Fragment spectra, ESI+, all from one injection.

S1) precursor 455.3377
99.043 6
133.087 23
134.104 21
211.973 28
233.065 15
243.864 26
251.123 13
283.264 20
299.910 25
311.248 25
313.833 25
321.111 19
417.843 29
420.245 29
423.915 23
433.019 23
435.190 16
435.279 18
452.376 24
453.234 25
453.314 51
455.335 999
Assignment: Best ion formula, uncertain: C24H48NaO6+. Another ion of the same compound would help confirm this. RT 7.4 min.

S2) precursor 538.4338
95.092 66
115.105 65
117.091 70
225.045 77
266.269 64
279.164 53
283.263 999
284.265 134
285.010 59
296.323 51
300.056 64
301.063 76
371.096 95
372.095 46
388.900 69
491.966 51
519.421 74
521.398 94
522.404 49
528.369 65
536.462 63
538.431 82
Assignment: [M+NH4]+ of C28H56O8; a weak lead is CCCCCCCCCCCCCCCC(=O)OCCOCCOCCOCCOCCOCCO or something close to it. Likely class: Fatty Acyls. A better scan would help confirm this. Estimated probability 0.67. RT 7.6 min.
Candidates for C28H56O8 [M+NH4]+, with the chance of each: CCCCCCCCCCCCCCCC(=O)OCCOCCOCCOCCOCCOCCO, p=0.67 | other, p=0.33
Annotated peaks: 538.431 = C28H60NO8+ (precursor) | 522.404 = C27H56NO8+ | 283.263 = C18H35O2+ | 117.091 = C6H13O2+

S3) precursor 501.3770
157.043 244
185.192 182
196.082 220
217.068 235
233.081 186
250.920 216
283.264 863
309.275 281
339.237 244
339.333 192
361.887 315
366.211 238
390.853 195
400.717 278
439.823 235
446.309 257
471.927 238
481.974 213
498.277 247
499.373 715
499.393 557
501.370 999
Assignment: Best ion formula, uncertain: C26H54NaO7+. Another ion of the same compound would help confirm this. Much of the strong signal is not assigned to this ion. RT 7.4 min.

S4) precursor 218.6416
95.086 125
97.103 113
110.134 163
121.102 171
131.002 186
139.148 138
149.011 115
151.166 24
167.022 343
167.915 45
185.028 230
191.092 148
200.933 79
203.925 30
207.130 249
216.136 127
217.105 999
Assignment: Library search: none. Formula: undetermined. RT 7.4 min.

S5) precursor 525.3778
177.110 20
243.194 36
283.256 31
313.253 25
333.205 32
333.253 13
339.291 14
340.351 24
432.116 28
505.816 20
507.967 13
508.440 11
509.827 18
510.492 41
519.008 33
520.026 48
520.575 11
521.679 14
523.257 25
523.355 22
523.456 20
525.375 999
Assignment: Ion formula C28H54NaO7+; adduct and structure open. A better scan would help confirm this. RT 7.8 min.

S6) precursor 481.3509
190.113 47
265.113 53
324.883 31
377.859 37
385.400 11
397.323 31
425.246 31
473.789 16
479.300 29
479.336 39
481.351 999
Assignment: Ion formula C26H50NaO6+; adduct and structure open. Another ion of the same compound would help confirm this. RT 7.8 min.

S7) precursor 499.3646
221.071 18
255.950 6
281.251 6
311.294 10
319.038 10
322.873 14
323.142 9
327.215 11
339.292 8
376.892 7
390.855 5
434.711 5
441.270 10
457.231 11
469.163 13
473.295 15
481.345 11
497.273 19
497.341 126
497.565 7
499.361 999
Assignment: Best ion formula, uncertain: C26H52NaO7+. Another ion of the same compound would help confirm this. RT 7.6 min.

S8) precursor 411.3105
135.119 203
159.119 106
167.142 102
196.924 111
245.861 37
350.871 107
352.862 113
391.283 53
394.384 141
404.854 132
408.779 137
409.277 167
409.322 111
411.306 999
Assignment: Best ion formula, uncertain: C24H43O5+. A better scan would help confirm this. RT 7.7 min.

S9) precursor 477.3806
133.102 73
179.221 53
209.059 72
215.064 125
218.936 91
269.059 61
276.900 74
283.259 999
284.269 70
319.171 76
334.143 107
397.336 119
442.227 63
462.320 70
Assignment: Best ion formula, uncertain: C26H53O7+. A better scan would help confirm this. Much of the strong signal is not assigned to this ion. RT 7.7 min.

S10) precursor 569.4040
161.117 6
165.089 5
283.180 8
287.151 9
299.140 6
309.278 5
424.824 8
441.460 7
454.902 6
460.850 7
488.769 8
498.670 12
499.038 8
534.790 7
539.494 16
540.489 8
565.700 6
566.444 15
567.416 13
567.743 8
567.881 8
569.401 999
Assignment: Ion formula C30H58NaO8+; adduct and structure open. Another ion of the same compound would help confirm this. RT 7.7 min.

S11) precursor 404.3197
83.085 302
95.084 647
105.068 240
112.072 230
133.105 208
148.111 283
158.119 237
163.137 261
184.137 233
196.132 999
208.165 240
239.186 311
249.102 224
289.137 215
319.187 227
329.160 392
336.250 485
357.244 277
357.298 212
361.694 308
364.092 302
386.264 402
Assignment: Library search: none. Formula candidates: C25H42NO3+, score 0.13. Small ions: 158.119 C8H16NO2+, 83.085 C6H11+. RT 7.3 min.

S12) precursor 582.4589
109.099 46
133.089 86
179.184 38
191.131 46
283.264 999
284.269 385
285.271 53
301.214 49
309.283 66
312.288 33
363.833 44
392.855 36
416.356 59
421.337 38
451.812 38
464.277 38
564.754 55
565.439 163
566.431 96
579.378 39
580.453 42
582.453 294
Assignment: [M+NH4]+ of C30H60O9; probably CCCCCCCCCCCCCCCC(=O)OCCOCCOCCOCCOCCOCCOCCO or a near isomer. Estimated probability 0.71. RT 7.6 min.
Candidates for C30H60O9 [M+NH4]+, with the chance of each: CCCCCCCCCCCCCCCC(=O)OCCOCCOCCOCCOCCOCCOCCO, p=0.71 | other, p=0.29
Annotated peaks: 582.453 = C30H64NO9+ (precursor) | 566.431 = C29H60NO9+ | 309.283 = C20H37O2+ | 301.214 = C20H29O2+ | 283.264 = C18H35O2+

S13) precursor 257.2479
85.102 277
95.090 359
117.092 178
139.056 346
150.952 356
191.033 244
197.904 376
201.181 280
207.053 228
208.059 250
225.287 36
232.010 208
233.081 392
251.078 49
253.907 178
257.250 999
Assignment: Best ion formula, uncertain: C16H33O2+. A better scan would help confirm this. Much of the strong signal is not assigned to this ion. RT 7.6 min.

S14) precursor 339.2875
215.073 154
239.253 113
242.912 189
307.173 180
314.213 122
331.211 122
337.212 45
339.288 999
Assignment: Ion formula C19H40NaO3+; adduct and structure open. Another ion of the same compound would help confirm this. RT 7.6 min.

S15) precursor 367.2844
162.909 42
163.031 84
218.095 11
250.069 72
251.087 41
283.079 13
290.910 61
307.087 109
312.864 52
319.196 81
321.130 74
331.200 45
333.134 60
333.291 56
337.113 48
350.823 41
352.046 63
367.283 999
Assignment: Best ion formula, uncertain: C20H40NaO4+. Another ion of the same compound would help confirm this. RT 7.4 min.

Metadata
Sample origin: Homo sapiens
Mass spectrometer: maXis
Run details: material: facial skin swab; clinical group: healthy; method: C18 reverse phase, ESI positive, maXis; extract: ethanol-water 1:1
Dataset: Shiseido skin samples
Tags: skin, beauty products
Repository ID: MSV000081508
